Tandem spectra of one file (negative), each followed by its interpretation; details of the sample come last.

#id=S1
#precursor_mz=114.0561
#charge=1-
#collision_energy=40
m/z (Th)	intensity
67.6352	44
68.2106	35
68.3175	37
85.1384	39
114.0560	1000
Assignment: Ion formula probably C5H8NO2-. This scan alone may not settle the call. Retention 0.5 min.

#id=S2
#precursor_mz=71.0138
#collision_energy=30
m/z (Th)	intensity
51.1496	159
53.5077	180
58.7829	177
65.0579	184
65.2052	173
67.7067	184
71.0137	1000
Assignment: Ion formula probably C3H3O2-. May be an in-source fragment. Retention 0.5 min.

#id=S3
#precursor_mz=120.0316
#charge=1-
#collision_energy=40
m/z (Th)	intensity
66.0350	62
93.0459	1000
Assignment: The ion is C4H2N5-. This scan alone may not settle the call. Some main peaks are unassigned, so the spectrum may be mixed. Retention 0.5 min.

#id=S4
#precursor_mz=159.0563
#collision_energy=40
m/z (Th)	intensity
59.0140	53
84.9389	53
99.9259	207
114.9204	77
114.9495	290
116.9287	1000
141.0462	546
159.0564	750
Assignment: Losses from the precursor: H2O to 141.0462. By mass alone: 141.0462 C9H5N2-. The spectrum may be mixed. Retention 0.5 min.

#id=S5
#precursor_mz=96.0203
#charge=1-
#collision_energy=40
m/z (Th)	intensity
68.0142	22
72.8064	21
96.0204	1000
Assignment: The ion is C3H2N3O-. This scan alone may not settle the call. Retention 0.5 min.

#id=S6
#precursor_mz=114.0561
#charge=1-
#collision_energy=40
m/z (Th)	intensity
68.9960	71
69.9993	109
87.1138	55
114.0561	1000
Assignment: Ion formula probably C5H8NO2-. Retention 0.6 min.

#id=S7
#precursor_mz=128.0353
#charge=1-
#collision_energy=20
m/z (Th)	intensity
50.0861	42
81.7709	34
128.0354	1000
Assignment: Ion formula probably C5H6NO3-. This scan alone may not settle the call. Retention 0.6 min.

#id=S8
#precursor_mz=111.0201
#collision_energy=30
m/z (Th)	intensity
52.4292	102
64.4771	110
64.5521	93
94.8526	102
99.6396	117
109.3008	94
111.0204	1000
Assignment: The ion is C4H3N2O2-. This scan alone may not settle the call. Retention 0.6 min.

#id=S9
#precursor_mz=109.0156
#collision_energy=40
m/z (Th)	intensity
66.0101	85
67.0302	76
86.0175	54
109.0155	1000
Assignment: Ion C3HN4O-, likely [M-H]- of C3H2N4O; structure open. Retention 0.6 min.

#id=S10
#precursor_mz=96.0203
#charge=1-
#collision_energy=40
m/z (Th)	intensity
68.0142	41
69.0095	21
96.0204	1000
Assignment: Ion C3H2N3O-, likely [M-H]- of C3H3N3O; structure open. Retention 0.6 min.

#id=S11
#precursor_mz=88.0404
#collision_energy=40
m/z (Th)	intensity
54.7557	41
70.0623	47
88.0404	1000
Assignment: Ion formula probably C3H6NO2-. This scan alone may not settle the call. Retention 0.6 min.

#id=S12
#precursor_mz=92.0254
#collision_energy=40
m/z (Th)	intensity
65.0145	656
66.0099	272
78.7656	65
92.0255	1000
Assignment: Ion C4H2N3-, likely [M-H]- of C4H3N3; structure open. Retention 0.6 min.
Peaks: m/z 65.0145 C3HN2- (loss of HCN); m/z 92.0255 C4H2N3- (precursor)

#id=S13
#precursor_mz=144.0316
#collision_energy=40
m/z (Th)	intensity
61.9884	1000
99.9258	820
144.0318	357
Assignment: Ion formula probably C6H2N5-. Some main peaks are unassigned, so the spectrum may be mixed. The spectrum may be mixed. Retention 0.6 min.

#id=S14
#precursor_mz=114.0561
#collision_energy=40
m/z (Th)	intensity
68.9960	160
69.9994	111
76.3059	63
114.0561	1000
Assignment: Ion formula probably C5H8NO2-. Retention 0.6 min.

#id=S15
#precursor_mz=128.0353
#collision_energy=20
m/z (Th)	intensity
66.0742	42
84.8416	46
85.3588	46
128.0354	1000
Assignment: Ion formula probably C5H6NO3-. This scan alone may not settle the call. Retention 0.7 min.

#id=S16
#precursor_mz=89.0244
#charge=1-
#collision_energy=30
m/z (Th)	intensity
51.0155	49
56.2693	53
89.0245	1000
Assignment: Ion formula probably C3H5O3-. May be an in-source fragment. Retention 0.7 min.

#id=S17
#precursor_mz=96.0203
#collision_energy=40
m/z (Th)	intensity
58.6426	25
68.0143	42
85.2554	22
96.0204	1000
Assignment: The ion is C3H2N3O-. This scan alone may not settle the call. Retention 0.7 min.

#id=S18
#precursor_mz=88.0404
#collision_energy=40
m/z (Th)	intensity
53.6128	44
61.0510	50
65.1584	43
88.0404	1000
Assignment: Ion formula probably C3H6NO2-. This scan alone may not settle the call. Retention 0.7 min.

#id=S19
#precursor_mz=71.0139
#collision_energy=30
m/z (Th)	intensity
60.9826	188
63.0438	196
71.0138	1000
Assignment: The ion is C3H3O2-. May be an in-source fragment. Retention 0.7 min.

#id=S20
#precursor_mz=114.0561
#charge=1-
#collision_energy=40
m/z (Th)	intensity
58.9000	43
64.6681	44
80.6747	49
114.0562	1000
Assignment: Ion formula probably C5H8NO2-. This scan alone may not settle the call. Retention 0.7 min.

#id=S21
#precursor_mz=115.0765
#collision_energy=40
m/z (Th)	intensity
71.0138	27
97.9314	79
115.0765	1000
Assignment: Ion formula probably C6H11O2-. This scan alone may not settle the call. Retention 0.8 min.

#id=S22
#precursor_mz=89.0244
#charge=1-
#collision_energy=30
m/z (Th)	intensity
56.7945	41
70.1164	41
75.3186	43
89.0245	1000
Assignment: The ion is C3H5O3-. This scan alone may not settle the call. Retention 0.8 min.

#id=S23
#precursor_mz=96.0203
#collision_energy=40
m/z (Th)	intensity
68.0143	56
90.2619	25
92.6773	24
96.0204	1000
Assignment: The ion is C3H2N3O-. This scan alone may not settle the call. Retention 0.8 min.

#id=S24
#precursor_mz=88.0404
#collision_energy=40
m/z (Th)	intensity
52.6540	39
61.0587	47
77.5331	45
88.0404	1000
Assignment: Ion formula probably C3H6NO2-. This scan alone may not settle the call. Retention 0.8 min.

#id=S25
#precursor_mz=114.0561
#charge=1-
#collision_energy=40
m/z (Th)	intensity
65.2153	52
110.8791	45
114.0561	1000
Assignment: Ion formula probably C5H8NO2-. This scan alone may not settle the call. Retention 0.8 min.

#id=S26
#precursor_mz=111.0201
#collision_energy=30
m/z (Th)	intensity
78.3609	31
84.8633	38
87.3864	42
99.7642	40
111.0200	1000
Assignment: The ion is C4H3N2O2-. This ion alone may not settle the call. Retention 0.9 min.

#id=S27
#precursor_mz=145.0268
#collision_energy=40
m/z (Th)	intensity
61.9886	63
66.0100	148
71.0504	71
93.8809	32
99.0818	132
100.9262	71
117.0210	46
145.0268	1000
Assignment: The ion is C5HN6-. This scan alone may not settle the call. The spectrum may be mixed. Retention 0.9 min.

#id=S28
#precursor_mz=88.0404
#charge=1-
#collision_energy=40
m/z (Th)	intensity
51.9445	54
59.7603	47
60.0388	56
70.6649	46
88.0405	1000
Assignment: Ion formula probably C3H6NO2-. This scan alone may not settle the call. Retention 0.9 min.

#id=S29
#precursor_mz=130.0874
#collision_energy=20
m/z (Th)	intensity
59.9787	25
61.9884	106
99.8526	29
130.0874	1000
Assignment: Ion formula probably C6H12NO2-. Retention 0.9 min.

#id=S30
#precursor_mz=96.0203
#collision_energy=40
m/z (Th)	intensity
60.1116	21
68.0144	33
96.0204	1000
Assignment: Ion formula probably C3H2N3O-. This scan alone may not settle the call. Retention 0.9 min.

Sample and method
Acquired on: Thermo Orbitrap Exploris 120
Run type: pooled QC
Sample metadata: chromatography: HILIC; Atlantis Premier BEH Z-HILIC Column (2.1 × 100 mm, 1.7 μm); material: Tumor cells
Project: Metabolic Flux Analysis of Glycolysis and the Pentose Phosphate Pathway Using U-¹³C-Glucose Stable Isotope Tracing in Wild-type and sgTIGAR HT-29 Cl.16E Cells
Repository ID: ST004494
